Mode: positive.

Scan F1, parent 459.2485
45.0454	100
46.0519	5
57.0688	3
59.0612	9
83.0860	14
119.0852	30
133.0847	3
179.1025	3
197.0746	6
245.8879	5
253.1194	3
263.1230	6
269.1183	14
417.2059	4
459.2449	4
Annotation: By mass alone: 119.0852 C9H11+, 83.0860 C6H11+, 59.0612 C2H7N2+.

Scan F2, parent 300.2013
45.0334	64	C2H5O+
73.0279	10	C3H5O2+
84.0422	5
89.0591	100	C4H9O2+ (piece *CCOCCO)
95.0821	5
104.0715	11
109.0988	6
115.0549	12	C9H7+
133.0865	38	C6H13O3+ (piece *CCOCCOCCO)
133.8463	5
151.0690	20
180.2245	4
195.1205	7
198.0731	7
210.1774	4
258.0826	14
Annotation: [M+NH4]+ of C12H26O7, probably Hexaethylene glycol, OCCOCCOCCOCCOCCOCCO. Estimated probability 0.87.
Possible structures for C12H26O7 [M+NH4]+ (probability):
- Hexaethylene glycol, OCCOCCOCCOCCOCCOCCO: 87%
- not listed: 13%

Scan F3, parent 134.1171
44.0489	9	C2H6N+
45.0343	62	C2H5O+
64.9275	16
67.0408	8
79.0540	48
86.0966	100	C5H12N+
107.0604	6
Annotation: Ion C6H16NO2+, likely [M+H]+ of C6H15NO2; structure open. Estimated probability 0.87.

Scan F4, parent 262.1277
55.0541	38	C4H7+
58.0287	14	C2H4NO+
59.0357	31
72.0802	74	C4H10N+
74.0573	5
83.0845	10	C6H11+
84.0805	18	C5H10N+
85.0276	21	C4H5O2+
99.0411	15
102.0907	26	C5H12NO+
110.0978	14
114.0563	47
125.0955	14	C8H13O+
127.0393	55	C6H7O3+
130.0835	10
138.0552	6	C7H8NO2+
144.1479	3
150.0872	26
180.1027	17	C10H14NO2+
198.1109	56	C10H16NO3+
214.2103	12
216.1206	100
234.1304	32
244.1131	38
245.1235	21
262.1287	30	precursor
Annotation: Ion formula C11H20NO6+; adduct and structure open. Class: Carboxylic acids and derivatives. Estimated probability 0.96.
Possible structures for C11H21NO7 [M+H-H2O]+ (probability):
- CC(C)C(NCC(=O)C(O)C(O)C(O)CO)C(=O)O: 6%
- N-(1-deoxy-fructopyranos-1-yl)-valine betaine, CC(C)C(NCC1(O)OCC(O)C(O)C1O)C(=O)O: 6%
- N-(1-Deoxy-1-fructosyl)valine, CC(C)C(NCC1(O)OC(CO)C(O)C1O)C(=O)O: 4%
- not listed: 84%

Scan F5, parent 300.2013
45.0343	100	C2H5O+
89.0589	74	C4H9O2+ (piece *CCOCCO)
91.0762	11	C4H11O2+ (piece *CCOCCO)
95.0826	12
111.0812	4
133.0845	35
149.0710	12
172.1201	9
210.1862	15
220.1679	7
238.1762	7
239.1462	7
253.9112	5
283.1693	7
Annotation: [M+NH4]+ of C12H26O7, probably Hexaethylene glycol, OCCOCCOCCOCCOCCOCCO. Estimated probability 0.87.
Possible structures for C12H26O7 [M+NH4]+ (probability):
- Hexaethylene glycol, OCCOCCOCCOCCOCCOCCO: 87%
- not listed: 13%

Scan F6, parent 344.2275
43.0176	17	C2H3O+
45.0341	73	C2H5O+
45.0450	100
67.0543	11	C5H7+
73.0644	4	C4H9O+
83.0835	15
88.0747	10
89.0596	51	C4H9O2+
95.0844	12	C7H11+
105.0332	10	C7H5O+
116.0700	12
127.0996	6
133.0837	40
171.1336	4
177.1122	37	C8H17O4+
204.1758	7
210.1847	24	C13H24NO+
212.0372	4
238.1821	4
255.2034	4
283.1718	6
285.8984	14
327.1993	17	C14H31O8+
Annotation: Ion formula C14H34NO8+; adduct and structure open. Class: Organooxygen compounds. Estimated probability 0.99.

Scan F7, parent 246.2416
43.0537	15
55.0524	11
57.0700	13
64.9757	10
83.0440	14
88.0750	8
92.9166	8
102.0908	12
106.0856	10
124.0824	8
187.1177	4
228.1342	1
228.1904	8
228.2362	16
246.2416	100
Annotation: Ion C14H32NO2+, likely [M+H]+ of C14H31NO2; structure open.

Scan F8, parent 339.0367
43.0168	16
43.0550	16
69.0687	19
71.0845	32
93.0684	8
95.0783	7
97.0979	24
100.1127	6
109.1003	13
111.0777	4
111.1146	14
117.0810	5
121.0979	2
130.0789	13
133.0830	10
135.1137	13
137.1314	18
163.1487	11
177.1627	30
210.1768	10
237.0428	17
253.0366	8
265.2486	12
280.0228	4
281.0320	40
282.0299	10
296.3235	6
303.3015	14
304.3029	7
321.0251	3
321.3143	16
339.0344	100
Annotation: Neutral losses: C3H2O3 to 253.0366. By mass alone: 109.1003 C8H13+, 100.1127 C6H14N+, 71.0845 C5H11+, 69.0687 C5H9+, 43.0550 C3H7+, 43.0168 C2H3O+.

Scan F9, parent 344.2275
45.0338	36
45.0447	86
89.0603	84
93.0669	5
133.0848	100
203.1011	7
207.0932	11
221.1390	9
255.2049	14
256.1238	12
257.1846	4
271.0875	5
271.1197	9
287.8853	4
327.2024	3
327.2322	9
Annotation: By mass alone: 89.0603 C4H9O2+, 45.0338 C2H5O+. Possible markers: 89.0603 (polyethylene glycol unit).

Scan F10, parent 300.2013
45.0342	23	C2H5O+
89.0589	100	C4H9O2+
104.0707	8
109.1008	17	C8H13+
112.0991	12
133.0840	18
139.0726	15
159.0788	5
169.0870	7
195.1209	6	C8H19O5+
209.1166	7
210.1794	24
234.0096	13
238.1767	9
269.1343	7
Annotation: Ion formula probably C12H30NO7+. The call may need more than this one scan. Estimated probability 0.62.
Possible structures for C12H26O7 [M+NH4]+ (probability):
- Hexaethylene glycol, OCCOCCOCCOCCOCCOCCO: 43%
- not listed: 57%

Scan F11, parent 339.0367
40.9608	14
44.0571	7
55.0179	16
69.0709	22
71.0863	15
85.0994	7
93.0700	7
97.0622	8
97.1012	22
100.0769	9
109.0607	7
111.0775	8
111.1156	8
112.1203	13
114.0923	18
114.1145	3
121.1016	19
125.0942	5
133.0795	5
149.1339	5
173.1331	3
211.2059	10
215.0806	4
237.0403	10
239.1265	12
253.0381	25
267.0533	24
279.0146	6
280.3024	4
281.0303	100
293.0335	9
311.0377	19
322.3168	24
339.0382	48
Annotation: Neutral losses: C3H2O3 to 253.0381. By mass alone: 121.1016 C9H13+, 111.1156 C8H15+, 97.1012 C7H13+, 93.0700 C7H9+, 71.0863 C5H11+, 69.0709 C5H9+, 55.0179 C3H3O+.

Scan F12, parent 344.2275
45.0338	65	C2H5O+
45.0451	84
89.0600	43	C4H9O2+
99.0422	3
123.0772	3
125.0969	12	C8H13O+
133.0862	100	C6H13O3+
206.0785	4
261.1972	5
283.1724	8
327.1951	35
Annotation: Tentatively heptaethylene glycol, OCCOCCOCCOCCOCCOCCOCCO (C14H30O8, [M+NH4]+). The call may need more than this one scan. Estimated probability 0.58.
Possible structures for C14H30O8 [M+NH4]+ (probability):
- heptaethylene glycol, OCCOCCOCCOCCOCCOCCOCCO: 58%
- not listed: 42%

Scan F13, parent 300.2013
45.0340	69	C2H5O+
57.0711	11
89.0601	100	C4H9O2+ (piece *CCOCCO)
98.9173	5
107.0700	11	C4H11O3+ (piece *OCCOCCO)
133.0851	56	C6H13O3+ (piece *CCOCCOCCO)
210.1824	9
220.1696	5
255.2065	6
Annotation: [M+NH4]+ of C12H26O7, probably Hexaethylene glycol, OCCOCCOCCOCCOCCOCCO. Estimated probability 0.89.
Possible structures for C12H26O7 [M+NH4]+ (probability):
- Hexaethylene glycol, OCCOCCOCCOCCOCCOCCO: 89%
- not listed: 11%

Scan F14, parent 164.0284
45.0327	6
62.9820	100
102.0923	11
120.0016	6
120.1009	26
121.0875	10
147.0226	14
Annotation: Unassigned.

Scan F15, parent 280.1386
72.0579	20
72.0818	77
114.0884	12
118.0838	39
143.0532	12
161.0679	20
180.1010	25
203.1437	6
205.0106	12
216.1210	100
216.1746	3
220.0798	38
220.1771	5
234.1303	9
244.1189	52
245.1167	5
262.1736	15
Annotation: Ion C11H22NO7+, likely [M+H]+ of C11H21NO7; structure open.

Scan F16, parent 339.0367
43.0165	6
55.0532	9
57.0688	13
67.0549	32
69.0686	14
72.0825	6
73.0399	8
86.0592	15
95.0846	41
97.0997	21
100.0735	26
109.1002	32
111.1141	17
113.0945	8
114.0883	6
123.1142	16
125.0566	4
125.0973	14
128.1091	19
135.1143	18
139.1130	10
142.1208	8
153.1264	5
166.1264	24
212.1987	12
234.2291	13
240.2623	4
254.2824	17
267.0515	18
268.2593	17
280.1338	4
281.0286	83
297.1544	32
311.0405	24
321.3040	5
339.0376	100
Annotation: Neutral losses: CO to 311.0405. By mass alone: 86.0592 C4H8NO+, 73.0399 C2H5N2O+, 67.0549 C5H7+, 57.0688 C4H9+, 55.0532 C4H7+.

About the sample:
Organism or sample type: Homo sapiens
Instrument: 6545 Q-TOF LC/MS
Dataset: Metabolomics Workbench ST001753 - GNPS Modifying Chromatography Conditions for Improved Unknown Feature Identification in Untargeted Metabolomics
